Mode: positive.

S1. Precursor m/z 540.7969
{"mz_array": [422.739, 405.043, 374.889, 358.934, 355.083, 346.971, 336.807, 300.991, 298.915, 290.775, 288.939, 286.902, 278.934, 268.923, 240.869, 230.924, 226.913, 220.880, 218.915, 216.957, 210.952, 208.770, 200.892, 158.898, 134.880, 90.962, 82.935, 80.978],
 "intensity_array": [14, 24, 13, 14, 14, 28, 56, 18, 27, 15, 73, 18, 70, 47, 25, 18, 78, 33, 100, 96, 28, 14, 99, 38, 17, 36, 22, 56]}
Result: Reads as inorganic or metal-containing ion. Eluted at 412 s.

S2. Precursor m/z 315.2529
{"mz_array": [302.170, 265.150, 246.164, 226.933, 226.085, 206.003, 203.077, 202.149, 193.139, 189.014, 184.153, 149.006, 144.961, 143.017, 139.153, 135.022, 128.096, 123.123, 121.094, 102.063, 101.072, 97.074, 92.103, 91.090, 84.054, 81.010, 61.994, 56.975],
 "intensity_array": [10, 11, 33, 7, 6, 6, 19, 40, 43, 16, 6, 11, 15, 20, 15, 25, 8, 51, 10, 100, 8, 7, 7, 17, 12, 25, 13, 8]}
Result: Ion formula probably C18H35O4+. Some main peaks are unassigned, so the spectrum may be mixed. Eluted at 412 s.

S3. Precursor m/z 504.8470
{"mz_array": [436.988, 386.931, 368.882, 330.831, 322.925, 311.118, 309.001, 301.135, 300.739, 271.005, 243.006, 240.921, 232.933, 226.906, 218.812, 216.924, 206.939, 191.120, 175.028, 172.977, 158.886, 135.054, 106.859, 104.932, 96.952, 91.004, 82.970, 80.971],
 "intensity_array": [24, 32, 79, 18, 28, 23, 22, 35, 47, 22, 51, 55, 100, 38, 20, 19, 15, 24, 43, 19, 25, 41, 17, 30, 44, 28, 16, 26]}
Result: Reads as inorganic or metal-containing ion. Eluted at 412 s.

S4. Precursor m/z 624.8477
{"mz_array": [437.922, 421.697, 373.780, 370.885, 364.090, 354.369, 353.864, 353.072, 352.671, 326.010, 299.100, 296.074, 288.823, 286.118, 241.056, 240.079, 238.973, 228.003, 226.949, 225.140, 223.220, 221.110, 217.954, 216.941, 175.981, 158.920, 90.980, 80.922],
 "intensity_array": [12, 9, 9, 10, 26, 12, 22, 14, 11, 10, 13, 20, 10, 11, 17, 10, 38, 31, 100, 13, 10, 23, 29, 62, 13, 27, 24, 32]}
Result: Reads as inorganic or metal-containing ion. Eluted at 412 s.

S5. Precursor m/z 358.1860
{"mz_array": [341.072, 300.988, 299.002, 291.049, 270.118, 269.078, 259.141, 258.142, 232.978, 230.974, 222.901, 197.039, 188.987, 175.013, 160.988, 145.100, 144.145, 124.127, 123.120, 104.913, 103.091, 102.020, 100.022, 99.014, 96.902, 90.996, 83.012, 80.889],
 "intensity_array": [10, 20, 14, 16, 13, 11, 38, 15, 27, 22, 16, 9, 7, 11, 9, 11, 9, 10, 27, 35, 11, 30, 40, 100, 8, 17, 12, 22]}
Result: The ion is C17H28NO7+. This scan alone may not settle the call. Some main peaks are unassigned, so the spectrum may be mixed. Eluted at 412 s.

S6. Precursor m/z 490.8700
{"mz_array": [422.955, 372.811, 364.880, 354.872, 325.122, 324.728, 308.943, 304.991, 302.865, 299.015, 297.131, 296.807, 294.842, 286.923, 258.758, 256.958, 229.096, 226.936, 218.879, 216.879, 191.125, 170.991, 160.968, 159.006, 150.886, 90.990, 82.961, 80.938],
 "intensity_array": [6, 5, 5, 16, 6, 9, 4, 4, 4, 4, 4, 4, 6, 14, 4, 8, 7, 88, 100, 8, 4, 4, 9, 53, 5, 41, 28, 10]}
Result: Reads as inorganic or metal-containing ion. Eluted at 412 s.

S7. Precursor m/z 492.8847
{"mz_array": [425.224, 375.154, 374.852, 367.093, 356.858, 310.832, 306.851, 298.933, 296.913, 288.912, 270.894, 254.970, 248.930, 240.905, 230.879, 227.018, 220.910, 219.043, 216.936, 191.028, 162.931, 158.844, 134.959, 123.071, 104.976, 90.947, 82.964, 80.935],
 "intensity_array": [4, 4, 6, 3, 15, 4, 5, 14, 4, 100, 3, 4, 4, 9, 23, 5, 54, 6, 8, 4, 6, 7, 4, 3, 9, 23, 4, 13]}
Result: Reads as inorganic or metal-containing ion. Eluted at 412 s.

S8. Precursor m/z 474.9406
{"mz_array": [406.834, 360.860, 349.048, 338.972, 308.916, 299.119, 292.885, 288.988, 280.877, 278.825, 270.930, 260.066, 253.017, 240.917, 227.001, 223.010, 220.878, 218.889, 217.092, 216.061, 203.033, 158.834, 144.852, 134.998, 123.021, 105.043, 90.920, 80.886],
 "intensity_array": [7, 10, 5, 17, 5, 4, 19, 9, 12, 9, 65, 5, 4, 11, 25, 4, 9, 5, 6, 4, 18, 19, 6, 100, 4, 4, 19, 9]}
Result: Reads as inorganic or metal-containing ion. This scan alone may not settle the call. Eluted at 412 s.

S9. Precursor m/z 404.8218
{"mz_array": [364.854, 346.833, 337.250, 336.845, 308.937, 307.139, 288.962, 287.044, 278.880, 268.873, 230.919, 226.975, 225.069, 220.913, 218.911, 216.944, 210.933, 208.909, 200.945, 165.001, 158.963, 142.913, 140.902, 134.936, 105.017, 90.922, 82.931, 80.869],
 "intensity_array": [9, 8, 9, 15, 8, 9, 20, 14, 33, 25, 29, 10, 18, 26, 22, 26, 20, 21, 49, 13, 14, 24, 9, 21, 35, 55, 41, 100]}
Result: Reads as inorganic or metal-containing ion. Eluted at 413 s.

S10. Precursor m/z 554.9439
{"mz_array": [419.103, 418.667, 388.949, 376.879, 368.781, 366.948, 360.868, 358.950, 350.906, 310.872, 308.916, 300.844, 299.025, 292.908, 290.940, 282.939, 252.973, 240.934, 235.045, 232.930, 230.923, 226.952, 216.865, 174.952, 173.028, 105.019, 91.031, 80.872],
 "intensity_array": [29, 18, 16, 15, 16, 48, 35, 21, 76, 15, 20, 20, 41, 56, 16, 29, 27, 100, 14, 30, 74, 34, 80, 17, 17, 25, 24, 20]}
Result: Reads as inorganic or metal-containing ion. Eluted at 413 s.

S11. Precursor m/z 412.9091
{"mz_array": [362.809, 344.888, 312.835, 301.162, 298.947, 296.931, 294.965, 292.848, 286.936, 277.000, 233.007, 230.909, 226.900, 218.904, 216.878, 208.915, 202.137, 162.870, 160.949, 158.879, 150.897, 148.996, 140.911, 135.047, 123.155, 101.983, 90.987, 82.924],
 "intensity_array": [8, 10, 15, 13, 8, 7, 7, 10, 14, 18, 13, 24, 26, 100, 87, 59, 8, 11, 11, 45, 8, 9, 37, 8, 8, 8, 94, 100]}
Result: Reads as inorganic or metal-containing ion. Eluted at 413 s.

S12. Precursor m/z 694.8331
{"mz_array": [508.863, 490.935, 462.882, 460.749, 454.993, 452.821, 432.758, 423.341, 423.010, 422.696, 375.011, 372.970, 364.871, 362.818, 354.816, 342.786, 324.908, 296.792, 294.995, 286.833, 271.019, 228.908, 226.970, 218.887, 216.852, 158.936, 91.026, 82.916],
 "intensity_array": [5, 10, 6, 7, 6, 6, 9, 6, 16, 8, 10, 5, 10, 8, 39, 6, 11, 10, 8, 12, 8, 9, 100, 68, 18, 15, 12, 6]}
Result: Reads as inorganic or metal-containing ion. Eluted at 413 s.

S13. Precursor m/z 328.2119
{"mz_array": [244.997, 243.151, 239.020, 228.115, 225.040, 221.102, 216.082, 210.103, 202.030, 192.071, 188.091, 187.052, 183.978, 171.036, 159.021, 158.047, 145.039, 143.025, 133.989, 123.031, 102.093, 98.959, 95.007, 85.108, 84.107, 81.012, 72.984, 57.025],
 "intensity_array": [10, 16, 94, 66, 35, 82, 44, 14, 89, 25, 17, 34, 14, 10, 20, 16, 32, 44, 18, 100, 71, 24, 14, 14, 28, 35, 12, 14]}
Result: Ion formula probably C17H30NO5+. Some main peaks are unassigned, so the spectrum may be mixed. Eluted at 413 s.

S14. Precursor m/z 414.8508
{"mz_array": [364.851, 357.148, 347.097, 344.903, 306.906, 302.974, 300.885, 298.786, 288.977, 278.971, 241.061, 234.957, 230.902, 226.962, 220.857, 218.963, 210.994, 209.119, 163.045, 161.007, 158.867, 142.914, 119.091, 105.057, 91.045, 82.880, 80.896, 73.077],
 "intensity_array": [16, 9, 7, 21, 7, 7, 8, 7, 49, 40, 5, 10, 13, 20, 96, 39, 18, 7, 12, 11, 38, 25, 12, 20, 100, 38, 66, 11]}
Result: Reads as inorganic or metal-containing ion. Eluted at 413 s.

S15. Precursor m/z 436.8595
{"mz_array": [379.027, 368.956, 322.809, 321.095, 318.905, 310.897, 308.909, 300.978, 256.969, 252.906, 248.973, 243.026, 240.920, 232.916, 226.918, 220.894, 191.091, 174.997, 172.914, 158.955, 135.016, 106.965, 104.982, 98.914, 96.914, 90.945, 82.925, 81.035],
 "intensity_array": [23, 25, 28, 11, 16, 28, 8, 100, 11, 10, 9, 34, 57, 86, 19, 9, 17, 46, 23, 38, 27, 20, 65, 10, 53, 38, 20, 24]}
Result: Reads as inorganic or metal-containing ion. Eluted at 413 s.

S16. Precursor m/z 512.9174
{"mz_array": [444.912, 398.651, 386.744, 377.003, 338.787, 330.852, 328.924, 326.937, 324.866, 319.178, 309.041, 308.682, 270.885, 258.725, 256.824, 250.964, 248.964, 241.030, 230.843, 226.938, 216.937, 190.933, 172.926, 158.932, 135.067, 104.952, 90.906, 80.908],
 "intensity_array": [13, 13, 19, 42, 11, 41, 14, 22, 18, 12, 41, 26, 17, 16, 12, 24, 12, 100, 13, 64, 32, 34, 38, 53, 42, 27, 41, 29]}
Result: Reads as inorganic or metal-containing ion. Eluted at 413 s.

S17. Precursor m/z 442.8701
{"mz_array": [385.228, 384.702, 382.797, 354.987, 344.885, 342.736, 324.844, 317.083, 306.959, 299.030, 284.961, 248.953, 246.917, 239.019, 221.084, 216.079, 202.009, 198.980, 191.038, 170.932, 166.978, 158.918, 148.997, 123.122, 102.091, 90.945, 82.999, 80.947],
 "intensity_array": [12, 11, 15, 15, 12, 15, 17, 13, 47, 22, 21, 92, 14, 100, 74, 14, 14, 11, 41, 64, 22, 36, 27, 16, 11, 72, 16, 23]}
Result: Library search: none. Formula: undetermined. Eluted at 413 s.

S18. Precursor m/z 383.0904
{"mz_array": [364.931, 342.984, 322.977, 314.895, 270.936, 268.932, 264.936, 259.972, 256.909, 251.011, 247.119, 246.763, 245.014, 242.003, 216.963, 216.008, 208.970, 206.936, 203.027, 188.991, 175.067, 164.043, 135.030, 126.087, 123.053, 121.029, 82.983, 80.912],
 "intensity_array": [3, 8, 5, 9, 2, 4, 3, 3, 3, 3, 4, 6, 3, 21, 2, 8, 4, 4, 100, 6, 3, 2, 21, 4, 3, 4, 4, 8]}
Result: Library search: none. Formula: undetermined. Losses from the precursor: C6H12O6 to 203.027. Eluted at 413 s.

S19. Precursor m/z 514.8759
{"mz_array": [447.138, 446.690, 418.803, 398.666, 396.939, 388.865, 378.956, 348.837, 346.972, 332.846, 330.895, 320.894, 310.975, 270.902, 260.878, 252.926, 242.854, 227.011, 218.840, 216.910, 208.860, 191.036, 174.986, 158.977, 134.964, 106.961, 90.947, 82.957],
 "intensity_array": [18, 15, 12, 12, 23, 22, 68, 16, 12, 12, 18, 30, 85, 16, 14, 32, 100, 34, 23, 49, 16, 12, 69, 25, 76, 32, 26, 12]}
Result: Reads as inorganic or metal-containing ion. Eluted at 413 s.

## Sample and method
Organism: Homo sapiens
Mass spectrometer: Orbitrap Eclipse
Method: MS/MS in quadrupole linear ion trap
Material: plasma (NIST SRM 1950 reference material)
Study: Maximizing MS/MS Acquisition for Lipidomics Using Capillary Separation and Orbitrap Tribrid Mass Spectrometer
